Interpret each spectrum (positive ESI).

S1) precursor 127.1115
57.0701/100 [C4H9+]
59.0605/13
67.0542/18 [C5H7+]
67.9349/51
71.0490/46 [C4H7O+]
79.0540/7 [C6H7+]
81.0697/35 [C6H9+]
84.0806/7
85.0283/15
85.0647/38 [C5H9O+]
85.9452/16
109.1012/14 [C8H13+]
110.0234/14
127.1118/64 [C8H15O+ (precursor)]
Best ion formula, uncertain: C8H15O+. This spectrum alone may not be enough to confirm it. Estimated probability 0.83. Elutes at 5.7 min.
Ranked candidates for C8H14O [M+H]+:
Oct-1-en-3-one, C=CC(=O)CCCCC (9%)
other (91%)

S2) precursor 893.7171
67.0543/28 [C5H7+]
69.0699/11 [C5H9+]
71.0855/8 [C5H11+]
79.0541/12 [C6H7+]
81.0697/28 [C6H9+]
83.0854/5 [C6H11+]
91.0540/7 [C7H7+]
93.0697/11 [C7H9+]
95.0853/22 [C7H11+]
107.0855/5 [C8H11+]
109.1012/9 [C8H13+]
613.4811/6 [C39H65O5+]
637.4801/6 [C39H66NaO5+]
893.7166/100 [C55H98NaO7+ (precursor)]
Best ion formula, uncertain: C55H98NaO7+. Elutes at 5.3 min.

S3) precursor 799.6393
57.0700/25 [C4H9+]
67.0543/43 [C5H7+]
69.0702/11 [C5H9+]
71.0854/7 [C5H11+]
79.0542/5 [C6H7+]
81.0699/22 [C6H9+]
83.0855/14 [C6H11+]
85.1008/5 [C6H13+]
95.0855/27 [C7H11+]
97.1012/5 [C7H13+]
109.1010/31 [C8H13+]
195.0992/19 [C9H16NaO3+]
299.1770/4
799.6396/100 [C48H88NaO7+ (precursor)]
Best ion formula, uncertain: C48H88NaO7+. Elutes at 4.6 min.

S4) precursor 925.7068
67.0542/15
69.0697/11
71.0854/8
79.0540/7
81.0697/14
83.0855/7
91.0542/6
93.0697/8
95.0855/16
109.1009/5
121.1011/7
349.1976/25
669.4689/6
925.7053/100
Fragments with one fitting formula: 121.1011 C9H13+, 109.1009 C8H13+, 95.0855 C7H11+, 93.0697 C7H9+, 91.0542 C7H7+, 83.0855 C6H11+, 81.0697 C6H9+, 79.0540 C6H7+, 71.0854 C5H11+, 69.0697 C5H9+, 67.0542 C5H7+. Possible markers: 91.0542 (benzyl or tropylium). No confident formula. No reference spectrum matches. Elutes at 4.8 min.

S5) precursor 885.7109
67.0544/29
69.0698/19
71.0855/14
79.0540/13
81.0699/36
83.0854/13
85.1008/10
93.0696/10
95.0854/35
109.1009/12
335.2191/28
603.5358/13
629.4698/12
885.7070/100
Fragments with one fitting formula: 109.1009 C8H13+, 95.0854 C7H11+, 93.0696 C7H9+, 85.1008 C6H13+, 83.0854 C6H11+, 81.0699 C6H9+, 79.0540 C6H7+, 71.0855 C5H11+, 69.0698 C5H9+, 67.0544 C5H7+. No confident formula. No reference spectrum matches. Elutes at 5.0 min.

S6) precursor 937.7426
67.0543/14 [C5H7+]
69.0698/10 [C5H9+]
79.0542/9 [C6H7+]
81.0698/16 [C6H9+]
83.0852/7 [C6H11+]
91.0538/5 [C7H7+]
93.0699/8 [C7H9+]
95.0854/14 [C7H11+]
97.1009/5 [C7H13+]
109.1010/8 [C8H13+]
121.1009/5 [C9H13+]
335.2183/14 [C18H32NaO4+]
655.4890/11 [C39H68NaO6+]
937.7401/100 [C57H102NaO8+ (precursor)]
Best ion formula, uncertain: C57H102NaO8+. Elutes at 5.3 min.

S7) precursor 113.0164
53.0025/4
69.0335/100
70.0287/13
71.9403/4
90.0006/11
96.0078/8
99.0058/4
No confident formula. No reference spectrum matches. Elutes at 6.0 min.

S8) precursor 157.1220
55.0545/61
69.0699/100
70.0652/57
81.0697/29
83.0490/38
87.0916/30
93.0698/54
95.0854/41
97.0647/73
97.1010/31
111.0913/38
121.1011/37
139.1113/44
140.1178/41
Neutral losses: H2O to 139.1113, 2 H2O to 121.1011, C2H4O2 to 97.1010. Fragments with one fitting formula: 140.1178 C7H14N3+, 139.1113 C9H15O+, 111.0913 C6H11N2+, 97.1010 C7H13+, 97.0647 C6H9O+, 95.0854 C7H11+, 87.0916 C4H11N2+, 83.0490 C5H7O+, 81.0697 C6H9+, 69.0699 C5H9+, 55.0545 C4H7+. No confident formula. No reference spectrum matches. Elutes at 5.1 min.

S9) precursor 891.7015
67.0543/25 [C5H7+]
69.0700/10 [C5H9+]
79.0542/11 [C6H7+]
81.0697/21 [C6H9+]
83.0855/6 [C6H11+]
91.0541/7 [C7H7+]
93.0699/11 [C7H9+]
95.0854/21 [C7H11+]
109.1009/9 [C8H13+]
121.1011/5 [C9H13+]
317.2083/25 [C18H30NaO3+]
611.4637/5 [C37H64NaO5+]
635.4620/7 [C39H64NaO5+]
891.7013/100 [C55H96NaO7+ (precursor)]
Best ion formula, uncertain: C55H96NaO7+. Elutes at 5.4 min.

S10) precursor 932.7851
67.0543/100 [C5H7+]
69.0699/55 [C5H9+]
79.0542/45 [C6H7+]
81.0699/96 [C6H9+]
83.0855/41 [C6H11+]
93.0697/48 [C7H9+]
95.0854/96 [C7H11+]
97.1012/26 [C7H13+]
109.1010/39 [C8H13+]
577.5191/31 [C37H69O4+]
603.5311/58
605.5452/27
615.4942/54
633.5825/34 [C41H77O4+]
Best ion formula, uncertain: C57H106NO8+. Elutes at 5.0 min.

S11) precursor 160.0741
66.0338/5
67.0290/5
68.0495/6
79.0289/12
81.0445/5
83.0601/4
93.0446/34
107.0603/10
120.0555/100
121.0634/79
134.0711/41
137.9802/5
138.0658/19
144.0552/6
Fragments with one fitting formula: 144.0552 C8H6N3+, 120.0555 C6H6N3+, 93.0446 C5H5N2+, 68.0495 C4H6N+. No confident formula. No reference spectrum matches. Elutes at 4.6 min.

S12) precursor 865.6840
67.0542/37 [C5H7+]
69.0698/17 [C5H9+]
71.0853/9 [C5H11+]
79.0540/15 [C6H7+]
81.0697/26 [C6H9+]
83.0852/18 [C6H11+]
85.1009/9 [C6H13+]
93.0697/8 [C7H9+]
95.0854/27 [C7H11+]
109.1008/9 [C8H13+]
121.1009/6 [C9H13+]
317.2062/30
609.4460/6
865.6867/100 [C53H94NaO7+ (precursor)]
Best ion formula, uncertain: C53H94NaO7+. Elutes at 5.5 min.

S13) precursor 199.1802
55.0545/15 [C4H7+]
67.0543/7 [C5H7+]
69.0698/9 [C5H9+]
72.0443/11 [C3H6NO+]
74.0963/100 [C4H12N+]
81.0697/9 [C6H9+]
83.0853/15 [C6H11+]
91.0539/16 [C7H7+]
92.0575/11
93.0697/9 [C7H9+]
95.0854/8 [C7H11+]
100.0754/30 [C5H10NO+]
116.9612/12
199.1813/41 [C11H23N2O+ (precursor)]
Ion C11H23N2O+, likely [M+H]+ of C11H22N2O; structure open. Likely class: Organic carbonic acids and derivatives. Estimated probability 0.89. Elutes at 5.6 min.
Ranked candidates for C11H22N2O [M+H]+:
3-cyclohexyl-1,1-diethylurea, CCN(CC)C(=O)NC1CCCCC1 (20%)
other (80%)

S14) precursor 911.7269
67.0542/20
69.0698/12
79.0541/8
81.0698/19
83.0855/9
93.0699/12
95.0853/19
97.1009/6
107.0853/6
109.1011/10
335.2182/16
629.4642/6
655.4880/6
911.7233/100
Fragments with one fitting formula: 109.1011 C8H13+, 107.0853 C8H11+, 97.1009 C7H13+, 95.0853 C7H11+, 93.0699 C7H9+, 83.0855 C6H11+, 81.0698 C6H9+, 79.0541 C6H7+, 69.0698 C5H9+, 67.0542 C5H7+. No confident formula. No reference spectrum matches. Elutes at 4.8 min.

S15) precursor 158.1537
56.0497/30 [C3H6N+]
57.0701/13 [C4H9+]
59.0606/18
69.0698/17 [C5H9+]
70.0651/16 [C4H8N+]
86.0962/33 [C5H12N+]
87.0552/87
88.0756/13 [C4H10NO+]
99.0549/11
100.0756/19 [C5H10NO+]
102.0549/16
102.0912/28 [C5H12NO+]
112.1119/63 [C7H14N+]
158.1537/100 [C9H20NO+ (precursor)]
Ion C9H20NO+, likely [M+H]+ of C9H19NO; structure open. Estimated probability 0.87. Elutes at 5.4 min.

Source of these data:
MS platform: Q Exactive
Run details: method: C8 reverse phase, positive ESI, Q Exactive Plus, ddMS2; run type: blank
Data set: Mice GIMap Stomach Positive
Accession: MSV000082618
